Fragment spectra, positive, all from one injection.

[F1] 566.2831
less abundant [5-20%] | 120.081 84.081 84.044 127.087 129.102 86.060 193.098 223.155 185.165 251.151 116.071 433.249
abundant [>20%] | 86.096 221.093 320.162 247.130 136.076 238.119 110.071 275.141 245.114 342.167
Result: By mass alone: 136.076 C8H10NO+, 129.102 C6H13N2O+, 127.087 C6H11N2O+, 120.081 C8H10N+, 116.071 C5H10NO2+, 110.071 C5H8N3+, 86.096 C5H12N+, 86.060 C4H8NO+, 84.081 C5H10N+, 84.044 C4H6NO+. Tentative formulas, best first: C26H40N5O9+, score 0.09. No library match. Retention time: 3.6 min.

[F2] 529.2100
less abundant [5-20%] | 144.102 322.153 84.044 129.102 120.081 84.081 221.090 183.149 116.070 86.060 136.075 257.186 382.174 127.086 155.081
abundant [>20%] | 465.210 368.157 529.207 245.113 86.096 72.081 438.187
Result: Ion C24H34N4NaO6S+, likely [M+Na]+ of C24H34N4O6S; structure open. Another ion of the same compound would help confirm this. Estimated probability 0.83. Retention time: 3.7 min.
Peak assignments: 72.081: C4H10N+ | 84.044: C4H6NO+ | 84.081: C5H10N+ | 86.060: C4H8NO+ | 86.096: C5H12N+ | 116.070: C5H10NO2+ | 120.081: C8H10N+ | 127.086: C6H11N2O+ | 129.102: C6H13N2O+ | 136.075: C8H10NO+ | 144.102: C7H14NO2+ | 155.081: C7H11N2O2+ | 183.149: C10H19N2O+ | 221.090: C9H14N2NaO3+ | 245.113: C10H17N2O5+ | 257.186: C13H25N2O3+ | 322.153: C17H21N3NaO2+ | 368.157: C18H23N3NaO4+ | 382.174: C19H25N3NaO4+ | 465.210: C23H30N4NaO5+ (CH4OS lost) | 529.207: precursor

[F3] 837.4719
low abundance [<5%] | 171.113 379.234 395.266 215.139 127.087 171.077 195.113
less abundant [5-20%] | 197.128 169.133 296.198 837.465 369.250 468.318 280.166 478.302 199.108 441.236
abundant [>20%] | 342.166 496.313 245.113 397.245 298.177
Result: Ion formula probably C39H65N8O12+. Estimated probability 0.77. Retention time: 3.7 min.
Peak assignments: 169.133: C9H17N2O+ | 171.113: C8H15N2O2+ | 197.128: C10H17N2O2+ | 199.108: C9H15N2O3+ | 280.166: C14H22N3O3+ | 296.198: C15H26N3O3+ | 837.465: precursor
Chance of each structure for C39H64N8O12 [M+H]+: 19% CCC(C)C(N)C(=O)NC(CC(C)C)C(=O)N1CCCC1C(=O)NC(C(=O)NC(C)C(=O)N1CCCC1C(=O)N1CCCC1C(=O)NC(CCC(=O)O)C(=O)O)C(C)O | 81% not listed

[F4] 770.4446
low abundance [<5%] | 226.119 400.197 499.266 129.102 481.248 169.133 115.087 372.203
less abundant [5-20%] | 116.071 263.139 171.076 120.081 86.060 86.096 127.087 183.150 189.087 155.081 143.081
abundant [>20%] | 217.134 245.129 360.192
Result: Ion formula probably C39H60N7O9+. Estimated probability 0.60. Retention time: 3.7 min.
Peak assignments: 86.060: C4H8NO+ | 86.096: C5H12N+ | 115.087: C5H11N2O+ | 116.071: C5H10NO2+ | 120.081: C8H10N+ | 127.087: C6H11N2O+ | 129.102: C6H13N2O+ | 143.081: C6H11N2O2+ | 155.081: C7H11N2O2+ | 169.133: C9H17N2O+ | 171.076: C7H11N2O3+ | 183.150: C10H19N2O+ | 189.087: C7H13N2O4+ | 217.134: C13H17N2O+ | 226.119: C10H16N3O3+ | 245.129: C14H17N2O2+ | 263.139: C14H19N2O3+

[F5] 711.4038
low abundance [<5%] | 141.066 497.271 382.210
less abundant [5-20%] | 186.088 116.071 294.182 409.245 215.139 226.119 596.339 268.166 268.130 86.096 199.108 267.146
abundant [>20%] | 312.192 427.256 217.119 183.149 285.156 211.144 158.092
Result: By mass alone: 158.092 C6H12N3O2+, 116.071 C5H10NO2+, 86.096 C5H12N+. Formula: undetermined. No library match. Retention time: 3.7 min.

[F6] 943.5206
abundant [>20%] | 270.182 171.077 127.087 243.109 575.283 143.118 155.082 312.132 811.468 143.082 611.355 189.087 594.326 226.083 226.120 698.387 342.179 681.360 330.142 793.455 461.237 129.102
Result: By mass alone: 155.082 C7H11N2O2+, 143.118 C7H15N2O+, 143.082 C6H11N2O2+, 129.102 C6H13N2O+, 127.087 C6H11N2O+. Formula: undetermined. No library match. Retention time: 3.7 min.

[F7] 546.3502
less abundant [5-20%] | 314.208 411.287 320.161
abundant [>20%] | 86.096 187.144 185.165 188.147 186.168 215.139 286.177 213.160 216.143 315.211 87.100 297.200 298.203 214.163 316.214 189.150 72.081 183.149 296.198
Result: Ion formula probably C25H48N5O8+. Estimated probability 0.60. Retention time: 3.7 min.
Peak assignments: 72.081: C4H10N+ | 86.096: C5H12N+ | 183.149: C10H19N2O+ | 185.165: C10H21N2O+ | 187.144: C9H19N2O2+ | 213.160: C11H21N2O2+ | 215.139: C10H19N2O3+ | 286.177: C13H24N3O4+ | 296.198: C15H26N3O3+ | 298.203: C17H24N5+ | 314.208: C15H28N3O4+
Chance of each structure for C25H47N5O8 [M+H]+: 8% CCC(C)C(NC(=O)C(N)C(C)O)C(=O)NC(C(=O)NC(C(=O)NC(CC(C)C)C(=O)O)C(C)O)C(C)C | 3% CCC(C)C(NC(=O)C(NC(=O)C(NC(=O)C(N)CC(C)C)C(C)C)C(C)O)C(=O)NC(C(=O)O)C(C)O (in silico) | 89% not listed

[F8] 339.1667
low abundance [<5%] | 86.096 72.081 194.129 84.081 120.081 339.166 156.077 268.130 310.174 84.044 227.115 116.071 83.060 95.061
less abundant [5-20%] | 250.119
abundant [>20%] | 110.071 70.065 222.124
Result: Ion C15H23N4O5+, likely [M+H]+ of C15H22N4O5; structure open. Class: Carboxylic acids and derivatives. Estimated probability 0.72. Retention time: 3.7 min.
Peak assignments: 70.065: C4H8N+ | 72.081: C4H10N+ | 86.096: C5H12N+ | 110.071: C5H8N3+ | 222.124: C11H16N3O2+ | 250.119: C12H16N3O3+ (C3H7NO2 lost) | 339.166: precursor

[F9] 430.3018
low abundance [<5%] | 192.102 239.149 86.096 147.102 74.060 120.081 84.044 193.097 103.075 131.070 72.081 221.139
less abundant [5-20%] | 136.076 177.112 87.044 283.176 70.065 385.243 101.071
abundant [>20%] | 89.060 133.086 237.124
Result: Ion formula probably C19H44NO9+. Estimated probability 0.68. Retention time: 3.7 min.
Peak assignments: 87.044: C4H7O2+ | 89.060: C4H9O2+ | 147.102: C7H15O3+ | 177.112: C8H17O4+ | 192.102: C11H14NO2+ | 239.149: C10H23O6+ | 283.176: C12H27O7+ | 385.243: C17H37O9+ (C2H7N lost)
Chance of each structure for C19H40O9 [M+NH4]+: 12% CC(C)OCCOCCOCCOCCOCCOCCOCCOCCO | 4% CCCOCCOCCOCCOCCOCCOCCOCCOCCO | 84% not listed

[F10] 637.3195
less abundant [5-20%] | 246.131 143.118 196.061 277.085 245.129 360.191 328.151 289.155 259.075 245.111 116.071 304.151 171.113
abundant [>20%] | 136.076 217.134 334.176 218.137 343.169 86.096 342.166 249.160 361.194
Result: By mass alone: 171.113 C8H15N2O2+, 143.118 C7H15N2O+, 136.076 C8H10NO+, 116.071 C5H10NO2+, 86.096 C5H12N+. Formula: undetermined. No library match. Retention time: 3.8 min.

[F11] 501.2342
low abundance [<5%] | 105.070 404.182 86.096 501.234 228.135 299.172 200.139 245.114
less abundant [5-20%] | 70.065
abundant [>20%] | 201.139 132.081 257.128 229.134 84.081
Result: Ion formula probably C25H33N4O7+. Estimated probability 0.66. Retention time: 3.8 min.
Peak assignments: 70.065: C4H8N+ | 84.081: C5H10N+ | 132.081: C9H10N+ | 201.139: C13H17N2+ | 229.134: C14H17N2O+ | 257.128: C15H17N2O2+ | 501.234: precursor

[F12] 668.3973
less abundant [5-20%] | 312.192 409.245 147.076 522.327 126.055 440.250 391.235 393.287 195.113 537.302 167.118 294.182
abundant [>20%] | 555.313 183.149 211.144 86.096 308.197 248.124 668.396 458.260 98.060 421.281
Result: [M+H]+ of C31H53N7O9; a weak lead is CCC(C)C(N)C(=O)N1CCCC1C(=O)N1CCCC1C(=O)NC(CC(C)C)C(=O)NC(C(=O)NC(CCC(N)=O)C(=O)O)C(C)O or something close to it. Estimated probability 0.52. Retention time: 3.8 min.
Peak assignments: 86.096: C5H12N+ | 98.060: C5H8NO+ | 126.055: C6H8NO2+ | 147.076: C5H11N2O3+ | 167.118: C9H15N2O+ | 183.149: C10H19N2O+ | 195.113: C10H15N2O2+ | 211.144: C11H19N2O2+ | 248.124: C9H18N3O5+ | 294.182: C15H24N3O3+ | 308.197: C16H26N3O3+ | 391.235: C20H31N4O4+ | 393.287: C21H37N4O3+ | 440.250: C20H34N5O6+ | 458.260: C20H36N5O7+ | 522.327: C26H44N5O6+ | 537.302: C25H41N6O7+ | 555.313: C25H43N6O8+ | 668.396: precursor
Chance of each structure for C31H53N7O9 [M+H]+: 24% CCC(C)C(N)C(=O)N1CCCC1C(=O)N1CCCC1C(=O)NC(CC(C)C)C(=O)NC(C(=O)NC(CCC(N)=O)C(=O)O)C(C)O | 76% not listed

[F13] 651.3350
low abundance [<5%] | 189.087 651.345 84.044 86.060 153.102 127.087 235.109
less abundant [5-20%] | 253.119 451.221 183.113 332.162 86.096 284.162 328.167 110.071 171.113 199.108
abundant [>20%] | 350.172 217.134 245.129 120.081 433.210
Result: Ion C30H47N6O10+, likely [M+H]+ of C30H46N6O10; structure open. A better scan would help confirm this. Estimated probability 0.79. Retention time: 3.8 min.
Peak assignments: 84.044: C4H6NO+ | 86.060: C4H8NO+ | 86.096: C5H12N+ | 110.071: C5H8N3+ | 120.081: C8H10N+ | 153.102: C8H13N2O+ | 171.113: C8H15N2O2+ | 183.113: C9H15N2O2+ | 189.087: C7H13N2O4+ | 199.108: C9H15N2O3+ | 217.134: C13H17N2O+ | 245.129: C14H17N2O2+ | 451.221: C23H33NO8+•

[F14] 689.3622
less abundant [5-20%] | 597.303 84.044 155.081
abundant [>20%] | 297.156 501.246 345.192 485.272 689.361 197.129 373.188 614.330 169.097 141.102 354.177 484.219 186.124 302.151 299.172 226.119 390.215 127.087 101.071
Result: Ion formula probably C32H49N8O9+. Estimated probability 0.63. Retention time: 3.8 min.
Peak assignments: 84.044: C4H6NO+ | 101.071: C4H9N2O+ | 127.087: C6H11N2O+ | 141.102: C7H13N2O+ | 155.081: C7H11N2O2+ | 169.097: C8H13N2O2+ | 186.124: C8H16N3O2+ | 197.129: C10H17N2O2+ | 226.119: C10H16N3O3+ | 302.151: C16H20N3O3+ | 345.192: C18H25N4O3+ | 354.177: C15H24N5O5+ | 484.219: C24H30N5O6+ | 485.272: C21H37N6O7+ | 597.303: C30H41N6O7+ (C2H8N2O2 lost) | 614.330: C30H44N7O7+ (C2H5NO2 lost) | 689.361: precursor

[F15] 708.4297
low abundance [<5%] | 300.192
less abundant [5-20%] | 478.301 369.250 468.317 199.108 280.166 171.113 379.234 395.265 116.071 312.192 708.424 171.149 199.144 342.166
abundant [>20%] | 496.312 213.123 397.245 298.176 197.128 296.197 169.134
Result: Likely CC(C)C(NC(=O)C(NC(=O)C1CCCN1C(=O)C(N)C(C)O)C(C)C)C(=O)NC(C(=O)N1CCCC1C(=O)N1CCCC1C(=O)O)C(C)C or a close isomer (C34H57N7O9, [M+H]+). Estimated probability 0.79. Retention time: 3.9 min.
Peak assignments: 116.071: C5H10NO2+ | 169.134: C9H17N2O+ | 171.113: C8H15N2O2+ | 171.149: C9H19N2O+ | 197.128: C10H17N2O2+ | 199.108: C9H15N2O3+ | 199.144: C10H19N2O2+ | 213.123: C10H17N2O3+ | 280.166: C14H22N3O3+ | 296.197: C15H26N3O3+ | 496.312: C24H42N5O6+ | 708.424: precursor
Chance of each structure for C34H57N7O9 [M+H]+: 79% CC(C)C(NC(=O)C(NC(=O)C1CCCN1C(=O)C(N)C(C)O)C(C)C)C(=O)NC(C(=O)N1CCCC1C(=O)N1CCCC1C(=O)O)C(C)C | 21% not listed

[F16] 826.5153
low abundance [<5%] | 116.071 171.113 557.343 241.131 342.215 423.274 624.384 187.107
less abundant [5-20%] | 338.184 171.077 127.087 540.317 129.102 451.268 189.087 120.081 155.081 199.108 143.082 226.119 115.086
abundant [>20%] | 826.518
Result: By mass alone: 171.077 C7H11N2O3+, 155.081 C7H11N2O2+, 143.082 C6H11N2O2+, 129.102 C6H13N2O+, 127.087 C6H11N2O+, 120.081 C8H10N+, 116.071 C5H10NO2+, 115.086 C5H11N2O+. Formula: undetermined. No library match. Retention time: 3.9 min.

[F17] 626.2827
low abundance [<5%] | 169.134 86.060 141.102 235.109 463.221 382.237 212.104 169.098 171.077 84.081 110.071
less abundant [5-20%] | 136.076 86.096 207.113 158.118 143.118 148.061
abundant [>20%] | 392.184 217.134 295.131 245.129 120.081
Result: Ion C31H40N5O9+, likely [M+H]+ of C31H39N5O9; structure open. Estimated probability 0.83. Retention time: 3.9 min.
Peak assignments: 86.060: C4H8NO+ | 86.096: C5H12N+ | 120.081: C8H10N+ | 136.076: C8H10NO+ | 141.102: C7H13N2O+ | 143.118: C7H15N2O+ | 158.118: C8H16NO2+ | 169.134: C9H17N2O+ | 207.113: C11H15N2O2+ | 217.134: C13H17N2O+ | 245.129: C14H17N2O2+ | 295.131: C17H17N3O2+•
Chance of each structure for C31H39N5O9 [M+H]+: 10% CC(NC(=O)C(N)Cc1ccc(O)cc1)C(=O)N1CCCC1C(=O)NC(Cc1ccccc1)C(=O)NC(CCC(=O)O)C(=O)O (in silico) | 90% not listed

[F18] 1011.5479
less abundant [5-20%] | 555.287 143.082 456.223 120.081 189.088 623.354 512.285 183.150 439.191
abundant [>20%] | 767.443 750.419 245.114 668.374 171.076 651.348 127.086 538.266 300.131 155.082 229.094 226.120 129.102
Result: By mass alone: 171.076 C7H11N2O3+, 155.082 C7H11N2O2+, 143.082 C6H11N2O2+, 129.102 C6H13N2O+, 127.086 C6H11N2O+, 120.081 C8H10N+. Formula: undetermined. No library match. Retention time: 3.9 min.

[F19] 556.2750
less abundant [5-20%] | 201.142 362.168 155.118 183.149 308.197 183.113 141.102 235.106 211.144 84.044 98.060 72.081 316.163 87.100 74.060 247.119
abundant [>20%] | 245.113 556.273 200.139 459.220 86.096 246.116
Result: Ion C26H39N5NaO7+, likely [M+Na]+ of C26H39N5O7; structure open. A better scan would help confirm this. Estimated probability 0.84. Retention time: 3.9 min.
Peak assignments: 72.081: C4H10N+ | 74.060: C3H8NO+ | 84.044: C4H6NO+ | 86.096: C5H12N+ | 98.060: C5H8NO+ | 141.102: C7H13N2O+ | 155.118: C8H15N2O+ | 183.113: C9H15N2O2+ | 183.149: C10H19N2O+ | 200.139: C9H18N3O2+ | 211.144: C11H19N2O2+ | 235.106: C10H16N2NaO3+ | 245.113: C10H17N2O5+ | 316.163: C15H23N3NaO3+ | 459.220: C21H32N4NaO6+ (C5H7NO lost) | 556.273: precursor
Chance of each structure for C26H39N5O7 [M+Na]+: 7% CCC(C)C(NC(=O)C1CCCN1C(=O)C1CCC(=O)N1)C(=O)N1CCCC1C(=O)N1CCCC1C(=O)O (in silico) | 3% CC(C)CC(NC(=O)C1CCCN1C(=O)C1CCC(=O)N1)C(=O)N1CCCC1C(=O)N1CCCC1C(=O)O (in silico) | 90% not listed

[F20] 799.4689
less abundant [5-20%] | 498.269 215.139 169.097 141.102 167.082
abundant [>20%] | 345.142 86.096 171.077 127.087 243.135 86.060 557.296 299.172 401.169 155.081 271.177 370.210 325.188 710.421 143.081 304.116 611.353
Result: By mass alone: 171.077 C7H11N2O3+, 169.097 C8H13N2O2+, 167.082 C8H11N2O2+, 155.081 C7H11N2O2+, 143.081 C6H11N2O2+, 141.102 C7H13N2O+, 127.087 C6H11N2O+, 86.096 C5H12N+, 86.060 C4H8NO+. Formula: undetermined. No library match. Retention time: 3.9 min.

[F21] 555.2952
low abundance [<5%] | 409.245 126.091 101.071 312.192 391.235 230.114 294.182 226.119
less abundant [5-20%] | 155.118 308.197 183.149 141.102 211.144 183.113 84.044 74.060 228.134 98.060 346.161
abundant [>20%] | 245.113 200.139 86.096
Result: By mass alone: 155.118 C8H15N2O+, 141.102 C7H13N2O+, 98.060 C5H8NO+, 86.096 C5H12N+, 84.044 C4H6NO+, 74.060 C3H8NO+. Formula: undetermined. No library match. Retention time: 4.0 min.

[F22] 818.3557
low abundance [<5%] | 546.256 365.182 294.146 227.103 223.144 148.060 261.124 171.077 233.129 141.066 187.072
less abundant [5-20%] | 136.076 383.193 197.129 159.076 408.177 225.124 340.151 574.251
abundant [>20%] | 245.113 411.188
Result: By mass alone: 159.076 C6H11N2O3+, 136.076 C8H10NO+. Formula: undetermined. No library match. Retention time: 4.0 min.

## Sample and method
Source: Burkholderia
Instrument: Orbitrap ID-X
Run details: medium: M20; method: Orbitrap ID-X LC-MS/MS; extract: XAD resin
Study: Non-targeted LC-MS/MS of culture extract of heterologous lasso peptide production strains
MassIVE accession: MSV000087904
